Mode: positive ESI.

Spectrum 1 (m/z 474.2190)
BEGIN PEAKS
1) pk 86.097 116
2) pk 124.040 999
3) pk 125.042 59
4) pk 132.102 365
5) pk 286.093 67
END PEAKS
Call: Small ions: 132.102 C6H14NO2+, 124.040 C6H6NO2+, 86.097 C5H12N+. Observed at 0.4 min.

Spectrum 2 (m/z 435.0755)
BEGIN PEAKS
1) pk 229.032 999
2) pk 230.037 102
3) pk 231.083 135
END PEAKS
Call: Unknown. Observed at 0.5 min.

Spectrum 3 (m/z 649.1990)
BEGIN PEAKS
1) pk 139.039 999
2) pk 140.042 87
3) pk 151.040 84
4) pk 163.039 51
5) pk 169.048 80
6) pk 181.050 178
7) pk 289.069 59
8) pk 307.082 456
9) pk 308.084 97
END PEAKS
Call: Ion formula probably C27H37O18+. Observed at 0.6 min.

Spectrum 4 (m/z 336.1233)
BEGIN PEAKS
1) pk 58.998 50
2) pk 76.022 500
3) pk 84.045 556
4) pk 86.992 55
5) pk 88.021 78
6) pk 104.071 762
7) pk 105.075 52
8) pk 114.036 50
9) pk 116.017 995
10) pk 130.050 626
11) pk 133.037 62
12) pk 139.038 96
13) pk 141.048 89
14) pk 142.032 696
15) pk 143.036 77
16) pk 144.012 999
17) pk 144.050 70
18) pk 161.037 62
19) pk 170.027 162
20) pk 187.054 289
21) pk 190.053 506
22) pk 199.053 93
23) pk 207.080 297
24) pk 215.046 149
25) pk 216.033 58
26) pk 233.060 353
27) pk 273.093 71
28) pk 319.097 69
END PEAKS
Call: Precursor loses C5H7NO3 to 207.080. [M+H]+ of C12H21N3O6S; probably Glutathione ethyl ester, CCOC(=O)CNC(=O)C(CS)NC(=O)CCC(N)C(=O)O or a near isomer. Class: Carboxylic acids and derivatives. Observed at 0.7 min.
Candidates for C12H21N3O6S [M+H]+, with the chance of each: Glutathione ethyl ester, CCOC(=O)CNC(=O)C(CS)NC(=O)CCC(N)C(=O)O 0.78 | none of these 0.22

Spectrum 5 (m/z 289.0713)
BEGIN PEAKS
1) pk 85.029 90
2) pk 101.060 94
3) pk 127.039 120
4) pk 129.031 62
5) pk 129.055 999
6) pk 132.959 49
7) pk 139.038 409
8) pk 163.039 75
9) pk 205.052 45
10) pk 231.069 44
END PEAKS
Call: Composition C15H13O6+; not identified further. Observed at 0.7 min.

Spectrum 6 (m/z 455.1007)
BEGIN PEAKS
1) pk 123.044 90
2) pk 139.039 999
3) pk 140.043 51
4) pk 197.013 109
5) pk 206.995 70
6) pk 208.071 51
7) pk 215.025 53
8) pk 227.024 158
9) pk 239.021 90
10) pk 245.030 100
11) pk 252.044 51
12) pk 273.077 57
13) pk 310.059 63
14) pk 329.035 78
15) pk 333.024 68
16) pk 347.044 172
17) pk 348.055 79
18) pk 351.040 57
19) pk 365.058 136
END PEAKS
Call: Small ions: 139.039 C7H7O3+, 123.044 C7H7O2+. Tentative formulas, best first: C19H20N4NaO6S+ 0.19. Observed at 1.7 min.

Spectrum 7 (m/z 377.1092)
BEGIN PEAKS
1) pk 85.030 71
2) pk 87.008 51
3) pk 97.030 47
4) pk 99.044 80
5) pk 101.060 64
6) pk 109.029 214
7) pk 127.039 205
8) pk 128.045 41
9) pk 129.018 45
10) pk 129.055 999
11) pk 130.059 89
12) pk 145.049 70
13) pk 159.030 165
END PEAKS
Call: Tentatively Furaneol 4-(6-malonylglucoside), CC1=C(OC2OC(COC(=O)CC(=O)O)C(O)C(O)C2O)C(=O)C(C)O1 or a related isomer (C15H20O11, [M+H]+). Observed at 2.7 min.
Candidates for C15H20O11 [M+H]+, with the chance of each: Furaneol 4-(6-malonylglucoside), CC1=C(OC2OC(COC(=O)CC(=O)O)C(O)C(O)C2O)C(=O)C(C)O1 0.54 | CC1=C(OC2OC(COC(=O)CC(=O)O)C(O)C(O)C2O)OC(C)C1=O 0.05 | none of these 0.41

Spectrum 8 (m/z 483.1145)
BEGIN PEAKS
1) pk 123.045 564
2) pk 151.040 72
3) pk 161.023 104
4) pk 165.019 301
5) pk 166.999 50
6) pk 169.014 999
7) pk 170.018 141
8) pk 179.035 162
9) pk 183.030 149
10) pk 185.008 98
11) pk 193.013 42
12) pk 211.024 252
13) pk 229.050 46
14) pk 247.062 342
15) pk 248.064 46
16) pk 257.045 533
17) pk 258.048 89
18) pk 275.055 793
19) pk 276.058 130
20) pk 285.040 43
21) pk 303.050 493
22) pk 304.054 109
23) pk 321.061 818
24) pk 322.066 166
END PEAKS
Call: Precursor loses C6H10O5 to 321.061, C6H12O6 to 303.050. Tentatively O=C1c2c(cc(O)c(OC3OC(CO)C(O)C(O)C3O)c2O)OC(c2ccc(O)c(O)c2)C1O or a related isomer (C21H22O13, [M+H]+). Class: Flavonoids. Observed at 2.8 min.

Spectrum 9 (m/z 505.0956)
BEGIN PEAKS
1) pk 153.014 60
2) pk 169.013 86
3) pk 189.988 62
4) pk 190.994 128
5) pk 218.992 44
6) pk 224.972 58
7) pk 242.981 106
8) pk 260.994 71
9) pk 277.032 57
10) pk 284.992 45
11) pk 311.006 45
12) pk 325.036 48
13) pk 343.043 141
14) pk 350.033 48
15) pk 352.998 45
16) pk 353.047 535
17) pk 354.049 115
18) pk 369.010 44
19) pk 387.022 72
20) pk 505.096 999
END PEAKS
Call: Precursor loses C6H10O5 to 343.043. Composition C21H22NaO13+; not identified further. Another ion of the same compound would help confirm this. Observed at 2.8 min.

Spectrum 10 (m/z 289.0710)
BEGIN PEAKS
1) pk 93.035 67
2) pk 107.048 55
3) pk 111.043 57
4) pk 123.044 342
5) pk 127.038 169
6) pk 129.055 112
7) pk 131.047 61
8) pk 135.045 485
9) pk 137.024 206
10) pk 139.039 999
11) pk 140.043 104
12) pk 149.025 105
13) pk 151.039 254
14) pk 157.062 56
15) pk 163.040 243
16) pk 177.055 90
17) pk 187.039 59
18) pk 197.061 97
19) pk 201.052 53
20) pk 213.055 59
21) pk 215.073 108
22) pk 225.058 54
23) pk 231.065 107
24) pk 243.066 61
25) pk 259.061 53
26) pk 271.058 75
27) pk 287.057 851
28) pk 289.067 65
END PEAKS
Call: Ion C15H13O6+, likely [M+H]+ of C15H12O6; structure open. Observed at 3.2 min.
Candidates for C15H12O6 [M+H]+, with the chance of each: 2-(3,4-dihydroxyphenyl)-2H-chromene-3,5,7-triol, OC1=Cc2c(O)cc(O)cc2OC1c1ccc(O)c(O)c1 0.12 | Oc1ccc2c(c1)OC1c3c(O)cc(O)cc3OC2C1O 0.06 | 2-(2,6-dihydroxyphenyl)-5,7-dihydroxy-4H-chromen-3-one, O=C1Cc2c(O)cc(O)cc2OC1c1c(O)cccc1O 0.05 | none of these 0.77

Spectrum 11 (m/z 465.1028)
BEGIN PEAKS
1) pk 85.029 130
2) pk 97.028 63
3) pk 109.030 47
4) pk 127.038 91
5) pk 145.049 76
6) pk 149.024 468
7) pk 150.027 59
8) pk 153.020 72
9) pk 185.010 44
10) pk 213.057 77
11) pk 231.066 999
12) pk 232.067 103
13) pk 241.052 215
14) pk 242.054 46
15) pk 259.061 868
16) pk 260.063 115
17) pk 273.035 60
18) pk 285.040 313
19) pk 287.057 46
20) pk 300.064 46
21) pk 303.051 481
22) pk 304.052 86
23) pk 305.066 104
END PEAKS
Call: Precursor loses C6H10O5 to 303.051, C6H12O6 to 285.040. Ion formula probably C21H21O12+. Observed at 3.6 min.

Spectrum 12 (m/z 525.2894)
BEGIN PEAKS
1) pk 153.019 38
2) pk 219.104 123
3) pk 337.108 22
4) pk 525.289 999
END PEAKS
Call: Composition C22H46NaO12+; not identified further. Another ion of the same compound would help confirm this. Observed at 3.7 min.

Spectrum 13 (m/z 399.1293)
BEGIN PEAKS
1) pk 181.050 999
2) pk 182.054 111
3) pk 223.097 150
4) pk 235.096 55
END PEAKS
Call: Precursor loses C6H8O6 to 223.097. Ion formula probably C18H23O10+. Observed at 3.9 min.

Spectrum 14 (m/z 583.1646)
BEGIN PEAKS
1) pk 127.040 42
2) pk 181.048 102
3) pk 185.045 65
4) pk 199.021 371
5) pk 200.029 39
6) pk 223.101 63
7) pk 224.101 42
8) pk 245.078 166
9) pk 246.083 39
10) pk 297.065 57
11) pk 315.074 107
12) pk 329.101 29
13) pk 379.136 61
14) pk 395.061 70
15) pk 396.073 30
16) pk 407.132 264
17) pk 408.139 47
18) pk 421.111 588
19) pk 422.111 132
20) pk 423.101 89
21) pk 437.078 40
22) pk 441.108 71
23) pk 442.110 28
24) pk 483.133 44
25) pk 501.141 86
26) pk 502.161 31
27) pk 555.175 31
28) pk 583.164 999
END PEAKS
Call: Precursor loses C6H10O5 to 421.111, C6H8O6 to 407.132. Ion C24H32NaO15+, likely [M+Na]+ of C24H32O15; structure open. Observed at 4.0 min.

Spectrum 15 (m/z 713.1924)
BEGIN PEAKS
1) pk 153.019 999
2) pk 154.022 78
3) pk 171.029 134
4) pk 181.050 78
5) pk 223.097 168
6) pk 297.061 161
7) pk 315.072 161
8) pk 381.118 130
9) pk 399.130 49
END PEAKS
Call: Ion formula probably C31H37O19+. Observed at 4.2 min.

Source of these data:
Source given for the study: food metagenome
Acquired on: maXis
Preparation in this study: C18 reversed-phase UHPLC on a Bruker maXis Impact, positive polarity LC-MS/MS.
Study design: A test dataset of diverse food samples (plant, meat, dairy, fish, processed foods) analysed by untargeted LC-MS/MS for a food ontology and metabolomics workshop. Each run is a different food item; no experimental intervention is designed.
Method: maXis Impact C18 RP-UHPLC positive mode
Material: strawberry guava
Setting: food
Dataset: GFOP CMI workshop test data
